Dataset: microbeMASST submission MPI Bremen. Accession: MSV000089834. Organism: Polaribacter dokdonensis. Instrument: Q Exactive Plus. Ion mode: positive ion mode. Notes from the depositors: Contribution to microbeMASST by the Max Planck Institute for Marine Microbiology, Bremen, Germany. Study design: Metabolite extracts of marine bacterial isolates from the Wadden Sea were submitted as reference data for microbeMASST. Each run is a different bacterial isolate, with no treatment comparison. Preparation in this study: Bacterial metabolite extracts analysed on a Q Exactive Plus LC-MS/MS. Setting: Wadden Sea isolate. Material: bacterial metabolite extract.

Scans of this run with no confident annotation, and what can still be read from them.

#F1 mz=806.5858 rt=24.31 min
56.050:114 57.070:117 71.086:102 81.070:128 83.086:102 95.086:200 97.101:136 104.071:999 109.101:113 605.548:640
Tentatively the lipid PS 37:0 (C43H84NO10P, [M+H]+). (p = 0.54).
Annotated peaks: 56.050: C3H6N+ | 57.070: C4H9+ | 71.086: C5H11+ | 81.070: C6H9+ | 83.086: C6H11+ | 95.086: C7H11+ | 97.101: C7H13+ | 104.071: C4H10NO2+ | 109.101: C8H13+ | 605.548: C39H73O4+

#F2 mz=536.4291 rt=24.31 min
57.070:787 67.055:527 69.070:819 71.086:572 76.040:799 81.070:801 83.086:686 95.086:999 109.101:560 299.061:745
Ion formula probably C32H58NO5+. (p = 0.50).
Ranked candidates for C32H57NO5 [M+H]+: CCCCC=CCCCCCCCC(=O)OC(C=CCCCCCC)CCCCCCC(=O)NCC(=O)O 0.10 | CCCC=CCC=CCCCCCCCC(=O)OC(CCCCCC)CCCCCCC(=O)NCC(=O)O 0.04 | other 0.86
Annotated peaks: 57.070: C4H9+ | 67.055: C5H7+ | 69.070: C5H9+ | 71.086: C5H11+ | 76.040: C2H6NO2+ | 81.070: C6H9+ | 83.086: C6H11+ | 95.086: C7H11+ | 109.101: C8H13+

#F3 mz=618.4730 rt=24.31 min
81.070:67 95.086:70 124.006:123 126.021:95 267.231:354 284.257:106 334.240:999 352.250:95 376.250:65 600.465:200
Ion C34H68NO6S+, likely [M+H]+ of C34H67NO6S; structure open. Likely class: Fatty Acyls. (p = 0.93).
Ranked candidates for C34H67NO6S [M+H]+: CC(C)CCCCCCCCCCCC(=O)CC(=O)NC(CS(=O)(=O)O)C(O)CCCCCCCCCCCC(C)C (in silico) 0.10 | other 0.90
Annotated peaks: 81.070: C6H9+ | 95.086: C7H11+ | 124.006: C2H6NO3S+ | 126.021: C2H8NO3S+ | 267.231: C17H31O2+ | 284.257: C17H34NO2+ | 334.240: C17H36NO3S+ | 352.250: C17H38NO4S+ | 600.465: C34H66NO5S+ (loss of H2O)

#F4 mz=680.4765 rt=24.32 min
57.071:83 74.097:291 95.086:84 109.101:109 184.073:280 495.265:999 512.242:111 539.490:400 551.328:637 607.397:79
Ion formula probably C42H67NO4P+. Another ion of the same compound would help confirm this. (p = 0.90).
Annotated peaks: 57.071: C4H9+ | 95.086: C7H11+ | 109.101: C8H13+ | 184.073: C5H15NO4P+ | 495.265: C30H40O4P+ | 551.328: C34H48O4P+

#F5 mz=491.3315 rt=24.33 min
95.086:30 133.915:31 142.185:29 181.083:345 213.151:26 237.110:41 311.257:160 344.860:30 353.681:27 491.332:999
Ion formula probably C27H48NaO6+.
Annotated peaks: 95.086: C7H11+ | 181.083: C8H14NaO3+ | 237.110: C11H18NaO4+ | 311.257: C19H35O3+ | 491.332: C27H48NaO6+ (precursor)

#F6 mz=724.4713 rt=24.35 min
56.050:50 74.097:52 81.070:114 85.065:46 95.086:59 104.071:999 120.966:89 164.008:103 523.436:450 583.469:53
Tentative formulas, best first: C41H67NNaO8+ (score 0.10, explains 82%). Small ions: 104.071 C4H10NO2+, 95.086 C7H11+, 81.070 C6H9+, 74.097 C4H12N+.

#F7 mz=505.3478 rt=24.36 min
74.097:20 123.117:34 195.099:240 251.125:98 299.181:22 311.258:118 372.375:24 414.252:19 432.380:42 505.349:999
Ion C28H50NaO6+, likely [M+Na]+ of C28H50O6; structure open. Likely class: Glycerolipids. (p = 0.77).
Annotated peaks: 123.117: C9H15+ | 195.099: C9H16NaO3+ | 251.125: C12H20NaO4+ | 311.258: C19H35O3+ | 505.349: C28H50NaO6+ (precursor)

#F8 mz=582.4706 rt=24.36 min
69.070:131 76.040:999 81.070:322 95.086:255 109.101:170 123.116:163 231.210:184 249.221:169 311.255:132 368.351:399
Ion formula probably C34H64NO6+. Likely class: Carboxylic acids and derivatives. (p = 0.76).
Annotated peaks: 69.070: C5H9+ | 76.040: C2H6NO2+ | 81.070: C6H9+ | 95.086: C7H11+ | 109.101: C8H13+ | 123.116: C9H15+ | 231.210: C17H27+ | 249.221: C17H29O+ | 368.351: C23H46NO2+

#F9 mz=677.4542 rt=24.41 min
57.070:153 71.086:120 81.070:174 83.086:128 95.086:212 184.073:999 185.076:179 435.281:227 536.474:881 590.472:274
Small ions: 95.086 C7H11+, 83.086 C6H11+, 81.070 C6H9+, 71.086 C5H11+, 57.070 C4H9+.

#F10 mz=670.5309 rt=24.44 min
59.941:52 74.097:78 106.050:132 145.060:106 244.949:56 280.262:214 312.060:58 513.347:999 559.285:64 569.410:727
Ion formula C37H72N3O7+; adduct and structure open. A better scan would help confirm this. Much of the strong signal is not assigned to this ion.

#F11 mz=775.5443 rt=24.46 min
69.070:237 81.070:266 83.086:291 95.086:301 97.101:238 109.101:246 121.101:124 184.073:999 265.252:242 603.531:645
Small ions: 121.101 C9H13+, 109.101 C8H13+, 97.101 C7H13+, 95.086 C7H11+, 83.086 C6H11+, 81.070 C6H9+, 69.070 C5H9+.

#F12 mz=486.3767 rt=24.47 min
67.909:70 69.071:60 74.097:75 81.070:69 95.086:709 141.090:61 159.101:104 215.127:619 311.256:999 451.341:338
Ion formula C27H52NO6+; adduct and structure open. Likely class: Glycerolipids. (p = 0.97).
Annotated peaks: 69.071: C5H9+ | 81.070: C6H9+ | 95.086: C7H11+ | 141.090: C8H13O2+ | 159.101: C8H15O3+ | 215.127: C11H19O4+ | 451.341: C27H47O5+ (loss of H2O + NH3)

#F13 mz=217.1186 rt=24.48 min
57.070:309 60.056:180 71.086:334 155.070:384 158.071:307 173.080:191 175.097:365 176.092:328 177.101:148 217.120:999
Ion formula probably C10H13N6+. The call may need more than this one scan. (p = 0.82).
Annotated peaks: 57.070: C4H9+ | 158.071: C9H8N3+ (loss of CH5N3) | 175.097: C9H11N4+ (loss of CH2N2) | 176.092: C8H10N5+ (loss of C2H3N) | 177.101: C8H11N5+• | 217.120: C10H13N6+ (precursor)

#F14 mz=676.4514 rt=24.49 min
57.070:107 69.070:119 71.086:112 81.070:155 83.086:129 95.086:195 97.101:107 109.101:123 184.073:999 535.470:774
Small ions: 109.101 C8H13+, 97.101 C7H13+, 95.086 C7H11+, 83.086 C6H11+, 81.070 C6H9+, 71.086 C5H11+, 69.070 C5H9+, 57.070 C4H9+.

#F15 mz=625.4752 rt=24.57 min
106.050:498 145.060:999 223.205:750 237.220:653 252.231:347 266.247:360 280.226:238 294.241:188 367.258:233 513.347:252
Ion C35H65N2O7+, likely [M+H]+ of C35H64N2O7; structure open. Likely class: Carboxylic acids and derivatives. (p = 0.99).
Ranked candidates for C35H64N2O7 [M+H]+: CC(C)CCCCCCCC=CCCC(=O)OC(CCCCCCCCCC(C)C)CC(=O)NCC(=O)NC(CO)C(=O)O (in silico) 0.06 | CCCCCC=CCCCCCCCC(=O)OC(CCCCCCC)CCCCCCC(=O)NCC(=O)NC(CO)C(=O)O 0.05 | other 0.89
Annotated peaks: 106.050: C3H8NO3+ | 145.060: C5H9N2O3+ | 223.205: C15H27O+ | 237.220: C16H29O+ | 252.231: C16H30NO+ | 266.247: C17H32NO+ | 294.241: C18H32NO2+ | 367.258: C20H35N2O4+

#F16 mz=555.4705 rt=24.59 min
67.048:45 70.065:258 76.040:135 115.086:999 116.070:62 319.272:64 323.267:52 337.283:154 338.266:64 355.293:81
Ion C32H63N2O5+, likely [M+H]+ of C32H62N2O5; structure open. Likely class: Carboxylic acids and derivatives. (p = 0.99).
Ranked candidates for C32H62N2O5 [M+H]+: CCCCCCCCCCCCC(=O)OC(CCCCCC)CCCCCCC(=O)NC(CCCN)C(=O)O 0.11 | 5-amino-2-(8-dodecanoyloxypentadecanoylamino)pentanoic acid, CCCCCCCCCCCC(=O)OC(CCCCCCC)CCCCCCC(=O)NC(CCCN)C(=O)O 0.08 | other 0.81
Annotated peaks: 70.065: C4H8N+ | 76.040: C2H6NO2+ | 115.086: C5H11N2O+ | 116.070: C5H10NO2+

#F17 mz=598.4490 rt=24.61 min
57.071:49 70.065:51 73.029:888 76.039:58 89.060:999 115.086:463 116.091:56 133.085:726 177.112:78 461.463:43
Ion formula probably C30H64NO10+. The call may need more than this one scan. (p = 0.55).
Annotated peaks: 57.071: C4H9+ | 73.029: C3H5O2+ | 89.060: C4H9O2+ | 133.085: C6H13O3+ | 177.112: C8H17O4+

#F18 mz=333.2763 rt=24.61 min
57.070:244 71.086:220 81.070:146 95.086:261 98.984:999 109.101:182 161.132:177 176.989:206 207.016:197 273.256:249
Ion formula C22H37O2+; adduct and structure open. (p = 0.97).
Annotated peaks: 57.070: C4H9+ | 71.086: C5H11+ | 81.070: C6H9+ | 95.086: C7H11+ | 109.101: C8H13+ | 161.132: C12H17+

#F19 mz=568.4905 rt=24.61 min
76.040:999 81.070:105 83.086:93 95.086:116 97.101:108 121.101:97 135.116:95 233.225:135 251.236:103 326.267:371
[M+H]+ of C34H65NO5; a weak lead is CC(C)CCCCCCCCCCCC(=O)OC(CCCCCCCCCCCC(C)C)CC(=O)NCC(=O)O or something close to it. Likely class: Carboxylic acids and derivatives. (p = 0.52).
Ranked candidates for C34H65NO5 [M+H]+: CC(C)CCCCCCCCCCCC(=O)OC(CCCCCCCCCCCC(C)C)CC(=O)NCC(=O)O 0.30 | other 0.70
Annotated peaks: 76.040: C2H6NO2+ | 81.070: C6H9+ | 83.086: C6H11+ | 95.086: C7H11+ | 97.101: C7H13+ | 121.101: C9H13+ | 135.116: C10H15+ | 233.225: C17H29+ | 326.267: C19H36NO3+

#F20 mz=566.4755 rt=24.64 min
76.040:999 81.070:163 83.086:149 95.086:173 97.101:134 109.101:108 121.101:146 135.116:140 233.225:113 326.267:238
[M+H]+ of C34H63NO5; a weak lead is CCCCCC=CCCCCCCCC(=O)OC(CCCCCCCC)CCCCCCCC(=O)NCC(=O)O or something close to it. Likely class: Carboxylic acids and derivatives. (p = 0.52).
Ranked candidates for C34H63NO5 [M+H]+: CC(C)CCCCCCCC=CCCC(=O)OC(CCCCCCCCCCCC(C)C)CC(=O)NCC(=O)O 0.21 | CCCCCC=CCCCCCCCC(=O)OC(CCCCCCCC)CCCCCCCC(=O)NCC(=O)O 0.07 | 2-[8-[(Z)-hexadec-9-enoyl]oxyhexadecanoylamino]acetic acid, CCCCCCC=CCCCCCCCC(=O)OC(CCCCCCCC)CCCCCCC(=O)NCC(=O)O 0.03 | other 0.69
Annotated peaks: 76.040: C2H6NO2+ | 81.070: C6H9+ | 83.086: C6H11+ | 95.086: C7H11+ | 97.101: C7H13+ | 109.101: C8H13+ | 121.101: C9H13+ | 135.116: C10H15+ | 233.225: C17H29+ | 326.267: C19H36NO3+

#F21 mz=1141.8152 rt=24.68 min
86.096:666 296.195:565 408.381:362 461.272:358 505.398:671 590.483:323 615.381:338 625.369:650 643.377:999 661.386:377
Small ions: 86.096 C5H12N+.

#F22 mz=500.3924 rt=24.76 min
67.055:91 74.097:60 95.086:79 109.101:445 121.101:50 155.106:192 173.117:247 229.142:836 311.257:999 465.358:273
Ion C28H54NO6+, likely [M+NH4]+ of C28H50O6; structure open. Likely class: Glycerolipids. (p = 0.96).
Annotated peaks: 67.055: C5H7+ | 95.086: C7H11+ | 109.101: C8H13+ | 121.101: C9H13+ | 155.106: C9H15O2+ | 173.117: C9H17O3+ | 229.142: C12H21O4+ | 311.257: C19H35O3+ | 465.358: C28H49O5+ (loss of H2O + NH3)

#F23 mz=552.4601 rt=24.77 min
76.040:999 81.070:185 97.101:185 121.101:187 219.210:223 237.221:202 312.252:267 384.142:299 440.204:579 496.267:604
Ion C33H62NO5+, likely [M+H]+ of C33H61NO5; structure open. Likely class: Carboxylic acids and derivatives. (p = 0.96).
Ranked candidates for C33H61NO5 [M+H]+: CC(C)CCCCCCCC=CCCC(=O)OC(CCCCCCCCCCC(C)C)CC(=O)NCC(=O)O 0.18 | 2-[8-[(Z)-pentadec-9-enoyl]oxyhexadecanoylamino]acetic acid, CCCCCC=CCCCCCCCC(=O)OC(CCCCCCCC)CCCCCCC(=O)NCC(=O)O 0.06 | 2-[8-[(Z)-hexadec-9-enoyl]oxypentadecanoylamino]acetic acid, CCCCCCC=CCCCCCCCC(=O)OC(CCCCCCC)CCCCCCC(=O)NCC(=O)O 0.03 | other 0.73
Annotated peaks: 76.040: C2H6NO2+ | 81.070: C6H9+ | 97.101: C7H13+ | 121.101: C9H13+ | 219.210: C16H27+ | 237.221: C16H29O+ | 312.252: C18H34NO3+

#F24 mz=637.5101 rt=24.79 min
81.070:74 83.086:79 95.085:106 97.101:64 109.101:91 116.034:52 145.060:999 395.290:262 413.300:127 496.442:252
Ion formula probably C37H69N2O6+. A better scan would help confirm this. (p = 0.67).
Annotated peaks: 81.070: C6H9+ | 83.086: C6H11+ | 95.085: C7H11+ | 97.101: C7H13+ | 109.101: C8H13+ | 116.034: C4H6NO3+ | 145.060: C5H9N2O3+ | 395.290: C22H39N2O4+ | 413.300: C22H41N2O5+

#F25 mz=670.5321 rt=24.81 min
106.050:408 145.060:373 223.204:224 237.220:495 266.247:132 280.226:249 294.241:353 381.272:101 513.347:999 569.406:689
Ion formula C37H72N3O7+; adduct and structure open. A better scan would help confirm this.

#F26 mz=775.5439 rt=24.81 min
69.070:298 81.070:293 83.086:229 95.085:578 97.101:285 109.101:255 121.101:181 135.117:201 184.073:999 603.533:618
Small ions: 135.117 C10H15+, 121.101 C9H13+, 109.101 C8H13+, 97.101 C7H13+, 95.085 C7H11+, 83.086 C6H11+, 81.070 C6H9+, 69.070 C5H9+.

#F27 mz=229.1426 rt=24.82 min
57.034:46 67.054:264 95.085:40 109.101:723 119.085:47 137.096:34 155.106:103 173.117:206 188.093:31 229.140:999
Tentative formulas, best first: C12H21O4+ (score 0.74, explains 85%). Top candidate: [M+H]+ of C12H20O4. If C12H21O4+: main product ions: 173.117 C9H17O3+, 155.106 C9H15O2+, 137.096 C9H13O+, 119.085 C9H11+, 109.101 C8H13+, 95.085 C7H11+, 67.054 C5H7+, 57.034 C3H5O+.

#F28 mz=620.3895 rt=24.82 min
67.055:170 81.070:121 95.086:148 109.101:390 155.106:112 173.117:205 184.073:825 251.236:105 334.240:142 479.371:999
Ion formula probably C31H59NO9P+. (p = 0.69).
Annotated peaks: 67.055: C5H7+ | 81.070: C6H9+ | 95.086: C7H11+ | 109.101: C8H13+ | 155.106: C9H15O2+ | 173.117: C9H17O3+ | 184.073: C5H15NO4P+ | 251.236: C17H31O+ | 479.371: C29H51O5+

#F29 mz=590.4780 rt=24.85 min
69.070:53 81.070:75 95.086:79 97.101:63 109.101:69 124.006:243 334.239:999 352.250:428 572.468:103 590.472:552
Small ions: 109.101 C8H13+, 97.101 C7H13+, 95.086 C7H11+, 81.070 C6H9+, 69.070 C5H9+.

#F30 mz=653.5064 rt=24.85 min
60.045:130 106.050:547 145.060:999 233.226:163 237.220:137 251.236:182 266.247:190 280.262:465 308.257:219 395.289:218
[M+H]+ of C37H68N2O7; a weak lead is CCCCCC=CCCCCCCCC(=O)OC(CCCCCCCC)CCCCCCCC(=O)NCC(=O)NC(CO)C(=O)O or something close to it. Likely class: Carboxylic acids and derivatives. (p = 0.53).
Ranked candidates for C37H68N2O7 [M+H]+: CC(C)CCCCCCCC=CCCC(=O)OC(CCCCCCCCCCCC(C)C)CC(=O)NCC(=O)NC(CO)C(=O)O 0.30 | CCCCCC=CCCCCCCCC(=O)OC(CCCCCCCC)CCCCCCCC(=O)NCC(=O)NC(CO)C(=O)O 0.08 | other 0.62
Annotated peaks: 60.045: C2H6NO+ | 106.050: C3H8NO3+ | 145.060: C5H9N2O3+ | 233.226: C17H29+ | 237.220: C16H29O+ | 251.236: C17H31O+ | 266.247: C17H32NO+ | 280.262: C18H34NO+ | 308.257: C19H34NO2+ | 395.289: C22H39N2O4+

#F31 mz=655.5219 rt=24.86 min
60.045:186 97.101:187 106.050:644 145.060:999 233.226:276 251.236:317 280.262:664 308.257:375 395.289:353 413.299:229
Ion C37H71N2O7+, likely [M+H]+ of C37H70N2O7; structure open. (p = 1.00).
Ranked candidates for C37H70N2O7 [M+H]+: CC(C)CCCCCCCCCCCC(=O)OC(CCCCCCCCCCCC(C)C)CC(=O)NCC(=O)NC(CO)C(=O)O 0.30 | NAGlySer 15:0/17:0, CCCCCCCCCCCCCCC(=O)OC(CCCCCCCC)CCCCCCCC(=O)NCC(=O)NC(CO)C(=O)O 0.03 | other 0.67
Annotated peaks: 60.045: C2H6NO+ | 97.101: C7H13+ | 106.050: C3H8NO3+ | 145.060: C5H9N2O3+ | 233.226: C17H29+ | 251.236: C17H31O+ | 280.262: C18H34NO+ | 308.257: C19H34NO2+ | 395.289: C22H39N2O4+ | 413.299: C22H41N2O5+

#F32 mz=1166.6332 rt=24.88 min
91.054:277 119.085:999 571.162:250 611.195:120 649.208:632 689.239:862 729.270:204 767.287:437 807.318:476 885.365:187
Small ions: 119.085 C9H11+, 91.054 C7H7+.

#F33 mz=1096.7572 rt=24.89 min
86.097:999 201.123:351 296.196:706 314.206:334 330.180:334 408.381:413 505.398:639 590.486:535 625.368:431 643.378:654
Small ions: 86.097 C5H12N+.

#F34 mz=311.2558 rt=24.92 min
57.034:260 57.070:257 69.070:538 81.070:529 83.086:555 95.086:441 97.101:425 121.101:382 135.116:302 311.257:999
Tentatively the lipid MG 16:1 (C19H36O4, [M+H-H2O]+). (p = 0.53).
Annotated peaks: 57.034: C3H5O+ | 57.070: C4H9+ | 69.070: C5H9+ | 81.070: C6H9+ | 83.086: C6H11+ | 95.086: C7H11+ | 97.101: C7H13+ | 121.101: C9H13+ | 135.116: C10H15+ | 311.257: C19H35O3+ (precursor)
